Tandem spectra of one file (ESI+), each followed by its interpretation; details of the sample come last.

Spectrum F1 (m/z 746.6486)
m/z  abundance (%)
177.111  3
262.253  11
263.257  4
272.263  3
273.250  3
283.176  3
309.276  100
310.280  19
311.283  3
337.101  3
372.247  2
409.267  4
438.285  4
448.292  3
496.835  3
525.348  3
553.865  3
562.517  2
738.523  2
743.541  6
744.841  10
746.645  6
Best ion formula, uncertain: C43H88NO8+. This ion alone may not settle the call. Elutes at 10.8 min.

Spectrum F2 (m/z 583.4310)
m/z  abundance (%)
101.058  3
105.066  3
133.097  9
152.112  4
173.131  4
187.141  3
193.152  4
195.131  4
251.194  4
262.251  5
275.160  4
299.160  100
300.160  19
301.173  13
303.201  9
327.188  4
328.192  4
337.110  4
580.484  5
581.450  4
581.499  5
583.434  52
Best ion formula, uncertain: C37H59O5+. A better scan would help confirm this. Much of the strong signal is not assigned to this ion. Elutes at 10.8 min.

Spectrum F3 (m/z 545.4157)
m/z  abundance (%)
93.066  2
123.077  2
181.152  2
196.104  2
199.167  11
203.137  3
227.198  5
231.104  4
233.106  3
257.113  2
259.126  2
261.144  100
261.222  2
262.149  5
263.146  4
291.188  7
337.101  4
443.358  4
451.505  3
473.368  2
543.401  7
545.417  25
Best ion formula, uncertain: C32H58NaO5+. A better scan would help confirm this. Elutes at 10.8 min.

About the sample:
Organism: Homo sapiens
MS platform: maXis
Study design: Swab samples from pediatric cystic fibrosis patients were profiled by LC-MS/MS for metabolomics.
Clinical group: pediatric cystic fibrosis
Method: maXis LC-MS/MS
Data set: Pediatric CF samples
